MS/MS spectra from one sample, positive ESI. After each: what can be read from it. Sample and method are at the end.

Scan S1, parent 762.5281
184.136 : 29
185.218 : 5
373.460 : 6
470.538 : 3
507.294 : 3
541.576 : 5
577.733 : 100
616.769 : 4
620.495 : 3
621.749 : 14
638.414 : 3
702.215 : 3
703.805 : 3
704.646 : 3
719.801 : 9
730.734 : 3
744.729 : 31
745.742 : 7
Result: Ion formula C40H77NO10P+; adduct and structure open. A better scan would help confirm this. Much of the strong signal is not assigned to this ion. RT 41.6 min.

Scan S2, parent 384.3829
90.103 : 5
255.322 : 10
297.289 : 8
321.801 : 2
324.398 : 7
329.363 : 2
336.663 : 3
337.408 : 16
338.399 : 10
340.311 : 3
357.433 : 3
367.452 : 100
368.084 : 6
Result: Ion formula C24H50NO2+; adduct and structure open. Much of the strong signal is not assigned to this ion. RT 41.9 min.

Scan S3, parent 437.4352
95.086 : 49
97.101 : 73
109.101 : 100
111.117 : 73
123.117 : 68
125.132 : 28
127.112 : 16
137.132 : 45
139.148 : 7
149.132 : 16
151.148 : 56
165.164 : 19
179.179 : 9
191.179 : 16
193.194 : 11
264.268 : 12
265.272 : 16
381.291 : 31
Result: Likely formula C29H56O2 ([M+H]+, ion C29H57O2+). RT 41.5 min.

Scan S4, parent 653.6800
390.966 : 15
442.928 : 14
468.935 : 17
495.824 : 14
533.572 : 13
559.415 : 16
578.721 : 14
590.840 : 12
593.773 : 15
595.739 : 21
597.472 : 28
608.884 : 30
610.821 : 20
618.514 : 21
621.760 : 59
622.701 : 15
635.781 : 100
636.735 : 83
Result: Likely inorganic or metal-containing ion. RT 42.4 min.

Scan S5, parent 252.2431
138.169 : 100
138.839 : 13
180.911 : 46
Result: Ion formula C15H30N3+; adduct and structure open. A better scan would help confirm this. Much of the strong signal is not assigned to this ion. RT 41.4 min.

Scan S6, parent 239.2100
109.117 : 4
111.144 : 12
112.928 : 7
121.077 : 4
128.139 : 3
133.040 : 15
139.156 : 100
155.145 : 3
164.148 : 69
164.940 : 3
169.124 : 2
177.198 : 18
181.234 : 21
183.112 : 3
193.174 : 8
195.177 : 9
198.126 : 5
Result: Ion formula C14H27N2O+; adduct and structure open. A better scan would help confirm this. Much of the strong signal is not assigned to this ion. RT 41.5 min.

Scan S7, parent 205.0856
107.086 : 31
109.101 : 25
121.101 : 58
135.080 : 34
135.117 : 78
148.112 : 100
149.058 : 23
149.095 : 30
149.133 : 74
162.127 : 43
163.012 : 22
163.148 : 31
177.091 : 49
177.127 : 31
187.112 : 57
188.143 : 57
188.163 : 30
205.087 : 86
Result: Losses from the precursor: CO to 177.091. Tentative composition C12H13O3+. A better scan would help confirm this. RT 41.4 min.

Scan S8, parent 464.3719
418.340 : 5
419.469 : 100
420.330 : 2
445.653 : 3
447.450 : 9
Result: Ion formula C28H50NO4+; adduct and structure open. A better scan would help confirm this. Much of the strong signal is not assigned to this ion. RT 41.1 min.

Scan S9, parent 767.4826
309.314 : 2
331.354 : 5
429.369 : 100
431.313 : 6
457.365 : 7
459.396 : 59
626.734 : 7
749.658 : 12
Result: Likely formula C40H73O10P ([M+Na]+, ion C40H73NaO10P+). A better scan would help confirm this. RT 41.6 min.

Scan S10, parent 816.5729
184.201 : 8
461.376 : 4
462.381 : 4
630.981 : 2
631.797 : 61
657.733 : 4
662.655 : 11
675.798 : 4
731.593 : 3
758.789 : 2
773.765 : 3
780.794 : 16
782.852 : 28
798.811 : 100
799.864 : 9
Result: Tentative composition C44H83NO10P+. A better scan would help confirm this. Much of the strong signal is not assigned to this ion. RT 41.0 min.

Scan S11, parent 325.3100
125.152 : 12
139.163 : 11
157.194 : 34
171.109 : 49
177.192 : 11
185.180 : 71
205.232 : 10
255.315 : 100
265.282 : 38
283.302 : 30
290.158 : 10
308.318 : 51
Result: Ion formula C21H41O2+; adduct and structure open. A better scan would help confirm this. Much of the strong signal is not assigned to this ion. RT 41.8 min.

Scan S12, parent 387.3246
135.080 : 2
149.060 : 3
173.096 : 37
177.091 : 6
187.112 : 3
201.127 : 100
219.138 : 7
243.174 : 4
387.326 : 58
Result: Tentative composition C26H43O2+. RT 42.3 min.

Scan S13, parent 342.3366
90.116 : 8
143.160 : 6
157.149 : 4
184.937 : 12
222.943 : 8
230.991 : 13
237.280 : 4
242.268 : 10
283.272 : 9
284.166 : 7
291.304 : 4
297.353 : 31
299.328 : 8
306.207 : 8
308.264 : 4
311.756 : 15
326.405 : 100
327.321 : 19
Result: Tentative composition C21H44NO2+. Much of the strong signal is not assigned to this ion. RT 41.7 min.

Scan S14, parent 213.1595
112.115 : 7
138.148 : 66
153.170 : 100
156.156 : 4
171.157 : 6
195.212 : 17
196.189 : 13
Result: Tentative composition C11H21N2O2+. A better scan would help confirm this. Much of the strong signal is not assigned to this ion. RT 41.5 min.

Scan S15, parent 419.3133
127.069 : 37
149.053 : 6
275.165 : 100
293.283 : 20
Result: Tentative composition C26H43O4+. A better scan would help confirm this. RT 41.2 min.

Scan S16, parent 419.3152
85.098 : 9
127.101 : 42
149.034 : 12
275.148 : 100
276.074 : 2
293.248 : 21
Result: Ion formula C26H43O4+; adduct and structure open. A better scan would help confirm this. Much of the strong signal is not assigned to this ion. RT 42.2 min.

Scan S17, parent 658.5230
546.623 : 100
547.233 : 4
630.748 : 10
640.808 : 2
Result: Likely inorganic or metal-containing ion. A better scan would help confirm this. RT 42.1 min.

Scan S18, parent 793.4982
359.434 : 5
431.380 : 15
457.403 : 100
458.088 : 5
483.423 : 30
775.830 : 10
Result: Tentative composition C42H75NaO10P+. RT 41.6 min.

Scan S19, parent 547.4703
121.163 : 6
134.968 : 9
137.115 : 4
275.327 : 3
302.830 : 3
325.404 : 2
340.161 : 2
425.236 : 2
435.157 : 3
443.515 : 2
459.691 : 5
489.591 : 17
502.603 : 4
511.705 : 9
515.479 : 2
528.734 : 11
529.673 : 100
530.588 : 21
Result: Ion formula C35H63O4+; adduct and structure open. A better scan would help confirm this. RT 41.1 min.

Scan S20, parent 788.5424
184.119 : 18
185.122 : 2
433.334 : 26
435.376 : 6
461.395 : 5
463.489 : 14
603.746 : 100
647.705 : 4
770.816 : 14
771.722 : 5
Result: Tentative composition C42H79NO10P+. Much of the strong signal is not assigned to this ion. RT 41.4 min.

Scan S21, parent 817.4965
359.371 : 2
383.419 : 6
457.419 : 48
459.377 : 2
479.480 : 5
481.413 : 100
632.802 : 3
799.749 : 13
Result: Tentative composition C44H75NaO10P+. RT 42.1 min.

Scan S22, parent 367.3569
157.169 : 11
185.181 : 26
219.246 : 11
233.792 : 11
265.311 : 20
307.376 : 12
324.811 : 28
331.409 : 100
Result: Tentative composition C24H47O2+. Much of the strong signal is not assigned to this ion. RT 41.4 min.

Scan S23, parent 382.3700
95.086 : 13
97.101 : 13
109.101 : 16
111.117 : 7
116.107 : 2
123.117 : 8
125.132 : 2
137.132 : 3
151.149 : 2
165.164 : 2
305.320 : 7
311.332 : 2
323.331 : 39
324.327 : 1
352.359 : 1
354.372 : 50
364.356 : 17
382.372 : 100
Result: Small ions: 109.101 C8H13+, 97.101 C7H13+, 95.086 C7H11+. RT 41.8 min.

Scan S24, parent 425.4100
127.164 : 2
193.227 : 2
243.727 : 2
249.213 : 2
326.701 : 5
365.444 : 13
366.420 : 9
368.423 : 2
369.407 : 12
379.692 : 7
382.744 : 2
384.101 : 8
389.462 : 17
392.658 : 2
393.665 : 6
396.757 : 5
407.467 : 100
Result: Tentative composition C26H53N2O2+. Another ion of the same compound would help confirm this. Much of the strong signal is not assigned to this ion. RT 42.0 min.

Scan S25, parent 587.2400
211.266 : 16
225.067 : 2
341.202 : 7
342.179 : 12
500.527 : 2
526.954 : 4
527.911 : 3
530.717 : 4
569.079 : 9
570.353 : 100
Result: Tentative composition C31H32FN6O5+. Much of the strong signal is not assigned to this ion. RT 41.4 min.

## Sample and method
Sample origin: Homo sapiens
MS platform: LTQ Orbitrap Velos
Run details: material: primary human airway epithelial cells; time: 0 h; method: lipidomics LC-MS/MS positive mode, HSS T3 column, LTQ Orbitrap Velos; treatment: mock infection
Data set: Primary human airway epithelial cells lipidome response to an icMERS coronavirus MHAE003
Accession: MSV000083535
